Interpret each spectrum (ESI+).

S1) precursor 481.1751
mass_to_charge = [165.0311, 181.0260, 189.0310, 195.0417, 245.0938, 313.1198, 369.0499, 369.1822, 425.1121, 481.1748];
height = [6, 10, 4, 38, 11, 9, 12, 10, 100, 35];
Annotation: Neutral losses: C4H8 to 425.1121. Formula candidates: C20H35O9P2+ (100% of fragment height). Eluted at 313 s.

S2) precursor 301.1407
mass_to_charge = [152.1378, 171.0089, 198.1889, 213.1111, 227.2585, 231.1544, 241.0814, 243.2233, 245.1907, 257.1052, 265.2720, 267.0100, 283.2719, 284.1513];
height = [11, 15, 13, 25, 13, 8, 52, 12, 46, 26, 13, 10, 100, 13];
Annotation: The ion is C16H22NaO4+. Another ion of the same compound would help confirm this. Eluted at 317 s.

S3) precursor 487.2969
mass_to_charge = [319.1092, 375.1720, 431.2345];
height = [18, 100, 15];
annotation = ["C17H20O4P+", "C21H28O4P+", "C25H36O4P+ (loss of C4H8)"]
Annotation: Tentatively CC(C)(C)c1cc2c(c(C(C)(C)C)c1)OP(=O)(O)Oc1c(cc(C(C)(C)C)cc1C(C)(C)C)C2 (C29H43O4P, [M+H]+). Class: Organic phosphoric acids and derivatives. Eluted at 317 s.
Chance of each structure for C29H43O4P [M+H]+: CC(C)(C)c1cc2c(c(C(C)(C)C)c1)OP(=O)(O)Oc1c(cc(C(C)(C)C)cc1C(C)(C)C)C2 54%; CC(C)(C)c1ccc2c(C(C)(C)C)c1Cc1c(C(C)(C)C)ccc(c1C(C)(C)C)OP(=O)(O)O2 4%; COP1(=O)Oc2c(cc(C(C)(C)C)cc2C(C)(C)C)-c2cc(C(C)(C)C)cc(C(C)(C)C)c2O1 4%; CC(C)(C)c1cc2c(c(C(C)(C)C)c1)Cc1c(cc(C(C)(C)C)cc1C(C)(C)C)OP(=O)(O)O2 4%; none of these 34%

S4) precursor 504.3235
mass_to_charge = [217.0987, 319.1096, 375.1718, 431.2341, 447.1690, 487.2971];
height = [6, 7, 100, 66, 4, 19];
annotation = ["C10H18O3P+", "C17H20O4P+", "C21H28O4P+", "C25H36O4P+ (loss of C4H11N)", "", "C29H44O4P+ (loss of NH3)"]
Annotation: Tentative composition C29H47NO4P+. Eluted at 319 s.
Chance of each structure for C29H43O4P [M+NH4]+: CC(C)(C)c1cc2c(c(C(C)(C)C)c1)OP(=O)(O)Oc1c(cc(C(C)(C)C)cc1C(C)(C)C)C2 47%; none of these 53%

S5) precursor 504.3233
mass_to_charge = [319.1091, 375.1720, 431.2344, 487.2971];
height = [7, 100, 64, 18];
annotation = ["C17H20O4P+", "C21H28O4P+", "C25H36O4P+ (loss of C4H11N)", "C29H44O4P+ (loss of NH3)"]
Annotation: Tentative composition C29H47NO4P+. Eluted at 349 s.
Chance of each structure for C29H43O4P [M+NH4]+: CC(C)(C)c1cc2c(c(C(C)(C)C)c1)OP(=O)(O)Oc1c(cc(C(C)(C)C)cc1C(C)(C)C)C2 47%; none of these 53%

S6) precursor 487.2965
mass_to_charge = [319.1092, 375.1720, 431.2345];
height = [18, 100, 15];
annotation = ["C17H20O4P+", "C21H28O4P+", "C25H36O4P+ (loss of C4H8)"]
Annotation: Tentatively CC(C)(C)c1cc2c(c(C(C)(C)C)c1)OP(=O)(O)Oc1c(cc(C(C)(C)C)cc1C(C)(C)C)C2 (C29H43O4P, [M+H]+). Class: Organic phosphoric acids and derivatives. Eluted at 354 s.
Chance of each structure for C29H43O4P [M+H]+: CC(C)(C)c1cc2c(c(C(C)(C)C)c1)OP(=O)(O)Oc1c(cc(C(C)(C)C)cc1C(C)(C)C)C2 54%; CC(C)(C)c1ccc2c(C(C)(C)C)c1Cc1c(C(C)(C)C)ccc(c1C(C)(C)C)OP(=O)(O)O2 4%; COP1(=O)Oc2c(cc(C(C)(C)C)cc2C(C)(C)C)-c2cc(C(C)(C)C)cc(C(C)(C)C)c2O1 4%; CC(C)(C)c1cc2c(c(C(C)(C)C)c1)Cc1c(cc(C(C)(C)C)cc1C(C)(C)C)OP(=O)(O)O2 4%; none of these 34%

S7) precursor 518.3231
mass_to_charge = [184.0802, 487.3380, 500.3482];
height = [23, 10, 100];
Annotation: The ion is C26H49NO7P+. A better scan would help confirm this. Some main peaks are unassigned, so the spectrum may be mixed. Eluted at 366 s.

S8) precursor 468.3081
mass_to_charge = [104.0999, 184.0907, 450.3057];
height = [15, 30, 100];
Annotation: The ion is C22H47NO7P+. A better scan would help confirm this. Some main peaks are unassigned, so the spectrum may be mixed. Eluted at 367 s.

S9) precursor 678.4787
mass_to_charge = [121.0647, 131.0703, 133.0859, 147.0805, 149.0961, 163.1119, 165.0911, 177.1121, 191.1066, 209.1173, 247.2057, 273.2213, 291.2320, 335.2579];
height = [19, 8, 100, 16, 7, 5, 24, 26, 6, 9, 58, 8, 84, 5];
annotation = ["C8H9O+", "C6H11O3+", "C6H13O3+", "C10H11O+", "C10H13O+", "C11H15O+", "C10H13O2+", "C8H17O4+", "C12H15O2+", "C12H17O3+", "C17H27O+", "C19H29O+", "C19H31O2+", "C21H35O3+"]
Annotation: [M+NH4]+ of C35H64O11; a weak lead is CCCCCCCCCc1ccc(OCCOCCOCCOCCOCCOCCOCCOCCOCCOCCO)cc1 or something close to it. Class: Phenol ethers. Eluted at 383 s.
Chance of each structure for C35H64O11 [M+NH4]+: CCCCCCCCCc1ccc(OCCOCCOCCOCCOCCOCCOCCOCCOCCOCCO)cc1 34%; CC(C)CC(C)CC(C)c1ccc(OCCOCCOCCOCCOCCOCCOCCOCCOCCOCCO)cc1 6%; CCC(C)CCC(CC)c1ccc(OCCOCCOCCOCCOCCOCCOCCOCCOCCOCCO)cc1 6%; CCCCCCC(C)(C)c1ccc(OCCOCCOCCOCCOCCOCCOCCOCCOCCOCCO)cc1 4%; CC(C)CCCCCCc1ccc(OCCOCCOCCOCCOCCOCCOCCOCCOCCOCCO)cc1 3%; none of these 47%

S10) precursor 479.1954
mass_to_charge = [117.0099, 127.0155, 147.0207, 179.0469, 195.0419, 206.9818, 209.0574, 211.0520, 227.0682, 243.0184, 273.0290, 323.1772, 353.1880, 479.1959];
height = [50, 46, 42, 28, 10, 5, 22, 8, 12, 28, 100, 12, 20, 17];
annotation = ["", "C2H8O4P+", "C5H8O3P+", "C6H12O4P+", "C6H12O5P+", "C2H9O7P2+", "C7H14O5P+", "C10H12O3P+", "", "C6H13O6P2+", "C7H15O7P2+", "C18H28O3P+", "C19H30O4P+", "C21H37O8P2+ precursor"]
Annotation: Ion C21H37O8P2+, likely [M+H]+ of C21H36O8P2; structure open. Eluted at 391 s.
Chance of each structure for C21H36O8P2 [M+H]+: COP(=O)(OC)OCC1(CO)COP(Oc2ccc(C(C)(C)C)cc2C(C)(C)C)OC1 (in silico) 13%; none of these 87%

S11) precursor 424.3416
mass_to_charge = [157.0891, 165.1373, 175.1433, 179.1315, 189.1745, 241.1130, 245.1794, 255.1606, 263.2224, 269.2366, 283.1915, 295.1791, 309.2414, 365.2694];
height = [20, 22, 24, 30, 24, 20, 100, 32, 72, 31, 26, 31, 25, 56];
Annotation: Tentative composition C25H46NO4+. A better scan would help confirm this. Eluted at 392 s.

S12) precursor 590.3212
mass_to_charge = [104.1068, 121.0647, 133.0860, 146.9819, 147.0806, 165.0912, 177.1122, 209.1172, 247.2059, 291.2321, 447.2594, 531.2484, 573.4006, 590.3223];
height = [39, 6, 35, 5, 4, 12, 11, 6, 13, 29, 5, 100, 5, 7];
annotation = ["C5H14NO+", "C8H9O+", "", "C2H5NaO4P+", "", "C10H13O2+", "", "C12H17O3+", "C17H27O+", "C19H31O2+", "", "C27H41NaO7P+ (loss of C3H9N)", "", "C30H50NNaO7P+ precursor"]
Annotation: Tentatively the lipid LPC 22:6 (C30H50NO7P, [M+Na]+). Eluted at 392 s.

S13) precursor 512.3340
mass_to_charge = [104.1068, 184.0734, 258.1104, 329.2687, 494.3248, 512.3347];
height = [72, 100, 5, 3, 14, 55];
annotation = ["C5H14NO+", "C5H15NO4P+", "C8H21NO6P+", "", "C24H49NO7P+ (loss of H2O)", "C24H51NO8P+ precursor"]
Annotation: Tentatively the lipid LPC 16:0;O (C24H50NO8P, [M+H]+). Eluted at 394 s.

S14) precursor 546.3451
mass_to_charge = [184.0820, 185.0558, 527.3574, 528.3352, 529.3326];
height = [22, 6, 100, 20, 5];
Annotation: Tentative composition C28H51NO7P+. What was isolated is the M+2 isotope of that ion. Eluted at 399 s.

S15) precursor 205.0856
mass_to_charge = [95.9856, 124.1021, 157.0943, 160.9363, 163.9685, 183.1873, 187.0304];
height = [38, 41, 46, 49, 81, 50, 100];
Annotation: Tentative composition C12H13O3+. A better scan would help confirm this. Eluted at 399 s.

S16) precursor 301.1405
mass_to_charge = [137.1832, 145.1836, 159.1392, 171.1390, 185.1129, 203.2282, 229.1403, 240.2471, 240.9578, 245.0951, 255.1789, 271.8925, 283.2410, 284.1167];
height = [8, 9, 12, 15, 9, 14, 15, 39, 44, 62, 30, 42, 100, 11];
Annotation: Tentative composition C16H22NaO4+. A better scan would help confirm this. Eluted at 403 s.

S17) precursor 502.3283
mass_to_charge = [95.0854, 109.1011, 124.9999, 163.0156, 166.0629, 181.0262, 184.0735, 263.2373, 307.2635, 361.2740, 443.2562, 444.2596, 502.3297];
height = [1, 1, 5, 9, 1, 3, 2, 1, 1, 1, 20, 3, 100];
annotation = ["C7H11+", "", "C2H6O4P+", "C5H8O4P+", "C5H13NO3P+", "C5H10O5P+", "C5H15NO4P+", "C18H31O+", "", "C23H37O3+", "C23H40O6P+ (loss of C3H9N)", "", "C26H49NO6P+ precursor"]
Annotation: Tentative composition C26H49NO6P+. Eluted at 407 s.

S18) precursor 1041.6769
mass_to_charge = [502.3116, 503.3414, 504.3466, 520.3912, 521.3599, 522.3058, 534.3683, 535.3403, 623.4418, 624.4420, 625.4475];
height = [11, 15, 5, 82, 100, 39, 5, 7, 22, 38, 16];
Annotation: Tentative composition C52H101N2O14P2+. What was isolated is the M+2 isotope of that ion. Eluted at 408 s.

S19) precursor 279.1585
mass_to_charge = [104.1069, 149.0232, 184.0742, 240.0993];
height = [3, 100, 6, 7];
annotation = ["", "C8H5O3+", "", ""]
Annotation: [M+H]+ of C16H22O4; a weak lead is Dibutyl phthalate, CCCCOC(=O)c1ccccc1C(=O)OCCCC or something close to it. Class: Benzene and substituted derivatives. Eluted at 410 s.
Chance of each structure for C16H22O4 [M+H]+: Dibutyl phthalate, CCCCOC(=O)c1ccccc1C(=O)OCCCC 51%; Diisobutyl phthalate, CC(C)COC(=O)c1ccccc1C(=O)OCC(C)C 7%; MEHP, CCCCC(CC)COC(=O)c1ccccc1C(=O)O 5%; none of these 37%

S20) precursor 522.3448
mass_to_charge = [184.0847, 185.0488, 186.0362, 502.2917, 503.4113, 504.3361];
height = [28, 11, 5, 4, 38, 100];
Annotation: The ion is C26H51NO7P+. What was isolated is the M+2 isotope of that ion. Eluted at 414 s.

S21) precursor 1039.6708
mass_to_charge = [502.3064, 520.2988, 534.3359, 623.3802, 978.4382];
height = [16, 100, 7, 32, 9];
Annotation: Tentative composition C52H101N2O14P2+. A better scan would help confirm this. Some main peaks are unassigned, so the spectrum may be mixed. Eluted at 417 s.

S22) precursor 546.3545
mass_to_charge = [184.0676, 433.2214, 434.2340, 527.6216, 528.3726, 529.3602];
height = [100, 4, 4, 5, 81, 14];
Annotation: Tentative composition C28H53NO7P+. Some main peaks are unassigned, so the spectrum may be mixed. Eluted at 418 s.

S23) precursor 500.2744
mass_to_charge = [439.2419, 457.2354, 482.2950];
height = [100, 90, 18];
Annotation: The ion is C23H44NNaO7P+. A better scan would help confirm this. Eluted at 420 s.

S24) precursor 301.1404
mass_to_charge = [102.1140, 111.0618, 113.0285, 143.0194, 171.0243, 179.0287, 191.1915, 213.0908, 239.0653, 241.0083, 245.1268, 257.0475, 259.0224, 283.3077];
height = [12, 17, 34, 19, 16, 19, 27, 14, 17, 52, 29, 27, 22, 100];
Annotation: The ion is C16H22NaO4+. Another ion of the same compound would help confirm this. Eluted at 425 s.

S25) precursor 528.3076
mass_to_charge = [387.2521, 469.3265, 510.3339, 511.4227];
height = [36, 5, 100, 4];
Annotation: The ion is C27H47NO7P+. A better scan would help confirm this. Some main peaks are unassigned, so the spectrum may be mixed. Eluted at 426 s.

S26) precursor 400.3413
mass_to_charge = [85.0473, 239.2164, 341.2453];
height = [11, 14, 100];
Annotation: Tentative composition C23H46NO4+. Some main peaks are unassigned, so the spectrum may be mixed. Eluted at 428 s.

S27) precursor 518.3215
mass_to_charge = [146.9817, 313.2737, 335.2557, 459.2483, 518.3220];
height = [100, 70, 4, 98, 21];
annotation = ["C2H5NaO4P+", "C19H37O3+", "", "C21H41NaO7P+ (loss of C3H9N)", "C24H50NNaO7P+ precursor"]
Annotation: Tentatively the lipid LPC 16:0 (C24H50NO7P, [M+Na]+). Eluted at 430 s.

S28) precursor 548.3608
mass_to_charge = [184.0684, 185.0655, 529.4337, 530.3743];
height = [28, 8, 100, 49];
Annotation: The ion is C28H53NO7P+. What was isolated is the M+2 isotope of that ion. Eluted at 433 s.

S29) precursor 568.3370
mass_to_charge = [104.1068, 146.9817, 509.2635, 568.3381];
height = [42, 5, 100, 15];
annotation = ["C5H14NO+", "C2H5NaO4P+", "C25H43NaO7P+ (loss of C3H9N)", "C28H52NNaO7P+ precursor"]
Annotation: Ion C28H52NNaO7P+, likely [M+Na]+ of C28H52NO7P; structure open. Class: Glycerophospholipids. Eluted at 436 s.

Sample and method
Mass spectrometer: LTQ Velos ETD
Method: LC-MS/MS lipidomics positive mode
Run type: pooled QC
Title: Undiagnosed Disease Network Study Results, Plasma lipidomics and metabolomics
